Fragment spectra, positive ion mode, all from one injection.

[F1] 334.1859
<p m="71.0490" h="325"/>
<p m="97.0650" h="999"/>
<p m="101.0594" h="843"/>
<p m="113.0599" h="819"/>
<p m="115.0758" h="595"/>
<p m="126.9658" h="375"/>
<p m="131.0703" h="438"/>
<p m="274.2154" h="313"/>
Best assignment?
Likely formula C15H24O7 ([M+NH4]+, ion C15H28NO7+). It comes off at 249 s. Collision energy 30.
Annotated peaks: 71.0490 C4H7O+ | 97.0650 C6H9O+ | 101.0594 C5H9O2+ | 113.0599 C6H9O2+ | 115.0758 C6H11O2+ | 131.0703 C6H11O3+

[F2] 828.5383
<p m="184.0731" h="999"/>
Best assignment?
Ion formula probably C44H79NO11P+. This scan alone may not settle the call. It comes off at 249 s. Collision energy 30.
Annotated peaks: 184.0731 C5H15NO4P+

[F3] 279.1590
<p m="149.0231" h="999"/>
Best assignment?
[M+H]+ of C16H22O4; a weak lead is Dibutyl phthalate, CCCCOC(=O)c1ccccc1C(=O)OCCCC or something close to it. It comes off at 250 s. Collision energy 30.
Possible structures for C16H22O4 [M+H]+ (probability): 32% Dibutyl phthalate, CCCCOC(=O)c1ccccc1C(=O)OCCCC | 7% Diisobutyl phthalate, CC(C)COC(=O)c1ccccc1C(=O)OCC(C)C | 6% Octyl hydrogen phthalate, CCCCCCCCOC(=O)c1ccccc1C(=O)O | 55% none of these
Annotated peaks: 149.0231 C8H5O3+

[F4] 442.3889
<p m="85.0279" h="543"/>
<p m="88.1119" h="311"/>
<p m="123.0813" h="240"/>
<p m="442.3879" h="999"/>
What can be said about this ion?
Tentatively the lipid CAR 19:0 (C26H51NO4, [M+H]+). The spectrum may be mixed. It comes off at 250 s. Collision energy 30.
Annotated peaks: 85.0279 C4H5O2+ | 88.1119 C5H14N+ | 442.3879 C26H52NO4+ (precursor)

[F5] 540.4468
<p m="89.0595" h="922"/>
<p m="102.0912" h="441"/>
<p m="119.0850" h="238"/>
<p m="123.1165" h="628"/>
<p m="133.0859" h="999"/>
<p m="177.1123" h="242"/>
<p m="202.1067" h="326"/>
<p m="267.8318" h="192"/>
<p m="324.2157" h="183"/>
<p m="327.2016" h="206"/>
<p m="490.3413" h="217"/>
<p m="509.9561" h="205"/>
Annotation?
The ion is C28H62NO8+. Likely class: Organooxygen compounds. This scan alone may not settle the call. The spectrum may be mixed. It comes off at 250 s. Collision energy 30.
Annotated peaks: 119.0850 C9H11+ | 123.1165 C9H15+ | 202.1067 C9H16NO4+ | 327.2016 C14H31O8+

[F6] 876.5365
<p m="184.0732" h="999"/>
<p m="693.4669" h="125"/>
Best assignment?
Ion formula probably C46H80NNaO11P+. Another ion of the same compound would help confirm this. It comes off at 250 s. Collision energy 30.

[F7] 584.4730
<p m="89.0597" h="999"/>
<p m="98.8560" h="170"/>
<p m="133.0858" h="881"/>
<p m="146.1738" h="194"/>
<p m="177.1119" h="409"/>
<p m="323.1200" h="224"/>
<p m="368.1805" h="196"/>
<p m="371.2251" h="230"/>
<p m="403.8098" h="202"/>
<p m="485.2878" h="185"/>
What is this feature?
[M+NH4]+ of C30H62O9; a weak lead is CCCCCCCCCCCCCCOCCOCCOCCOCCOCCOCCOCCOCCO or something close to it. It comes off at 250 s. Collision energy 30.
Possible structures for C30H62O9 [M+NH4]+ (probability): 57% CCCCCCCCCCCCCCOCCOCCOCCOCCOCCOCCOCCOCCO | 43% none of these
Annotated peaks: 89.0597 C4H9O2+ | 133.0858 C6H13O3+ | 177.1119 C8H17O4+

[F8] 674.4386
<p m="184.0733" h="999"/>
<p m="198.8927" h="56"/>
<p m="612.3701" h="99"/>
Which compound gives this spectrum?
Likely the lipid PS O-29:3 (C35H64NO9P, [M+H]+). It comes off at 250 s. Collision energy 30.
Annotated peaks: 184.0733 C5H15NO4P+

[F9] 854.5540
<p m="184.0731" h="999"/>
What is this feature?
Ion formula probably C46H81NO11P+. It comes off at 251 s. Collision energy 30.
Annotated peaks: 184.0731 C5H15NO4P+

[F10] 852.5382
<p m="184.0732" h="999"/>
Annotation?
Ion formula probably C46H79NO11P+. Likely class: Glycerophospholipids. It comes off at 251 s. Collision energy 30.
Annotated peaks: 184.0732 C5H15NO4P+

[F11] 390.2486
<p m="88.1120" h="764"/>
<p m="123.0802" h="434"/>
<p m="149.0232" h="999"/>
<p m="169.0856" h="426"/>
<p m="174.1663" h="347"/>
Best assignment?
Ion formula probably C19H36NO7+. This scan alone may not settle the call. It comes off at 251 s. Collision energy 30.
Annotated peaks: 88.1120 C5H14N+ | 123.0802 C8H11O+ | 149.0232 C8H5O3+ | 169.0856 C9H13O3+

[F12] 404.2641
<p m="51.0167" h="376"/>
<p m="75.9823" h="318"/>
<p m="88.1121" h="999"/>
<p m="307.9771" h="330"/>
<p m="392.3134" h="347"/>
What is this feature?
Ion formula probably C20H38NO7+. This scan alone may not settle the call. Some main peaks are unassigned, so the spectrum may be mixed. It comes off at 251 s. Collision energy 30.

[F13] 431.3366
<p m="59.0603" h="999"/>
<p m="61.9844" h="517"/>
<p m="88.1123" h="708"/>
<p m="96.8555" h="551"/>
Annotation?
The ion is C24H47O6+. This scan alone may not settle the call. Some main peaks are unassigned, so the spectrum may be mixed. The spectrum may be mixed. It comes off at 251 s. Collision energy 30.

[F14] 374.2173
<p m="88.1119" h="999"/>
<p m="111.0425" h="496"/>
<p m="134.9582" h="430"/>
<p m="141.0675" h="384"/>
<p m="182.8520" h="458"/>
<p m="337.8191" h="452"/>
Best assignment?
Ion formula probably C18H32NO7+. Another ion of the same compound would help confirm this. Some main peaks are unassigned, so the spectrum may be mixed. The spectrum may be mixed. It comes off at 251 s. Collision energy 30.

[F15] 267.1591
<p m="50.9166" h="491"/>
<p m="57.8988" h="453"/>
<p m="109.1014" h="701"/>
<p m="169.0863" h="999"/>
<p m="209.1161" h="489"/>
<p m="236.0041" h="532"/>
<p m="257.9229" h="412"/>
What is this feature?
Ion formula probably C15H23O4+. The spectrum may be mixed. It comes off at 251 s. Collision energy 30.
Annotated peaks: 109.1014 C8H13+ | 169.0863 C9H13O3+ (loss of C6H10O) | 209.1161 C12H17O3+ (loss of C3H6O)

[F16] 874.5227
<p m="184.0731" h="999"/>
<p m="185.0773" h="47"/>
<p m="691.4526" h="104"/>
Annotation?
Ion formula probably C48H77NO11P+. The spectrum may be mixed. It comes off at 252 s. Collision energy 30.
Annotated peaks: 184.0731 C5H15NO4P+ | 691.4526 C36H68O10P+

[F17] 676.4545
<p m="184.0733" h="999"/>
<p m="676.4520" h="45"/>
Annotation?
Likely formula C35H66NO9P ([M+H]+, ion C35H67NO9P+). Likely class: Glycerophospholipids. It comes off at 252 s. Collision energy 30.
Annotated peaks: 184.0733 C5H15NO4P+ | 676.4520 C35H67NO9P+ (precursor)

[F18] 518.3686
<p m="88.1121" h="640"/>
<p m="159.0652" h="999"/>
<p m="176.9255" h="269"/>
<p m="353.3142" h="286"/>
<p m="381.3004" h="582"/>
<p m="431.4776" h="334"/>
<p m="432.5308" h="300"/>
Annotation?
The ion is C27H52NO8+. The spectrum may be mixed. It comes off at 252 s. Collision energy 30.

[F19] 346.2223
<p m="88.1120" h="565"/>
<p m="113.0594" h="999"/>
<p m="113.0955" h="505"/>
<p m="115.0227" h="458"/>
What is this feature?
Ion formula probably C17H32NO6+. It comes off at 252 s. Collision energy 30.
Annotated peaks: 88.1120 C5H14N+ | 113.0594 C6H9O2+ | 113.0955 C7H13O+

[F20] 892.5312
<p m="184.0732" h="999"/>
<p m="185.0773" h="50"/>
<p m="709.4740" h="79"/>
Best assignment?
Ion formula probably C46H80NNaO12P+. Another ion of the same compound would help confirm this. It comes off at 253 s. Collision energy 30.

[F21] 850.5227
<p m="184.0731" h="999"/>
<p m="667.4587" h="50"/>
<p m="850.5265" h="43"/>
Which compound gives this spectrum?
Ion formula probably C46H77NO11P+. It comes off at 253 s. Collision energy 30.
Annotated peaks: 184.0731 C5H15NO4P+ | 850.5265 C46H77NO11P+ (precursor)

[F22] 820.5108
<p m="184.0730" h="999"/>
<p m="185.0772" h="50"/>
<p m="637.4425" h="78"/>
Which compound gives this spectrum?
Ion formula probably C43H76NNaO10P+. Likely class: Glycerophospholipids. Another ion of the same compound would help confirm this. It comes off at 253 s. Collision energy 30.

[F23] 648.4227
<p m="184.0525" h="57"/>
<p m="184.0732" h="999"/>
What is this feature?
Tentatively the lipid PS 27:0 (C33H64NO10P, [M+H-H2O]+). It comes off at 253 s. Collision energy 30.
Annotated peaks: 184.0732 C5H15NO4P+

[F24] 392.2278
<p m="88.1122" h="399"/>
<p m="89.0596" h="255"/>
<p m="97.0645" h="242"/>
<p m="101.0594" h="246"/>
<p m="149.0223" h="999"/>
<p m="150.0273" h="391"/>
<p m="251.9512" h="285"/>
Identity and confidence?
Ion formula probably C18H34NO8+. This scan alone may not settle the call. The spectrum may be mixed. It comes off at 254 s. Collision energy 30.
Annotated peaks: 88.1122 C5H14N+ | 89.0596 C4H9O2+ | 97.0645 C6H9O+ | 101.0594 C5H9O2+ | 149.0223 C8H5O3+

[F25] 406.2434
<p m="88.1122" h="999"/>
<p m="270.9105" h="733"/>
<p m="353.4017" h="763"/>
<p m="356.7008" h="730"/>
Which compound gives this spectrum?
Ion formula probably C19H36NO8+. This scan alone may not settle the call. Some main peaks are unassigned, so the spectrum may be mixed. It comes off at 254 s. Collision energy 30.

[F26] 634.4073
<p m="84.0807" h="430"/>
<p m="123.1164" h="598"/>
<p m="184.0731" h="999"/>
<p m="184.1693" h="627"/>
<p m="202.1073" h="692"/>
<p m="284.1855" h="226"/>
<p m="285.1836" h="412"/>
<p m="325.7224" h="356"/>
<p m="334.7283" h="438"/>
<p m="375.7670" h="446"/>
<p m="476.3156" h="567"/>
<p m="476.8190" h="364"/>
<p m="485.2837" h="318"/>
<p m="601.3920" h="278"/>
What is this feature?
Ion formula probably C32H61NO9P+. This scan alone may not settle the call. The spectrum may be mixed. It comes off at 254 s. Collision energy 30.
Annotated peaks: 84.0807 C5H10N+ | 123.1164 C9H15+ | 184.0731 C5H15NO4P+ | 184.1693 C11H22NO+ | 202.1073 C9H16NO4+ | 284.1855 C15H26NO4+ | 285.1836 C19H25O2+

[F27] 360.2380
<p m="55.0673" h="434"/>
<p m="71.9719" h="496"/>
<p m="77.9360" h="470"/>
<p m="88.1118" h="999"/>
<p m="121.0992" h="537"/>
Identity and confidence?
Ion formula probably C18H34NO6+. This scan alone may not settle the call. Some main peaks are unassigned, so the spectrum may be mixed. It comes off at 254 s. Collision energy 30.

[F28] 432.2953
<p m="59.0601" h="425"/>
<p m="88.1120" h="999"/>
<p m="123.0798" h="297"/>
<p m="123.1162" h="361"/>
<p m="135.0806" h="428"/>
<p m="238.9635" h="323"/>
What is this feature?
Ion formula probably C22H42NO7+. This scan alone may not settle the call. The spectrum may be mixed. It comes off at 254 s. Collision energy 30.
Annotated peaks: 88.1120 C5H14N+ | 123.0798 C8H11O+ | 123.1162 C9H15+ | 135.0806 C9H11O+

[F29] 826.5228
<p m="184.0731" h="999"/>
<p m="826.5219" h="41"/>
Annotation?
Ion formula probably C44H77NO11P+. It comes off at 254 s. Collision energy 30.
Annotated peaks: 184.0731 C5H15NO4P+ | 826.5219 C44H77NO11P+ (precursor)

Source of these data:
Mass spectrometer: Thermo Orbitrap ID-X Tribrid
Run type: pooled QC
Method: positive mode lipidomics, C18
This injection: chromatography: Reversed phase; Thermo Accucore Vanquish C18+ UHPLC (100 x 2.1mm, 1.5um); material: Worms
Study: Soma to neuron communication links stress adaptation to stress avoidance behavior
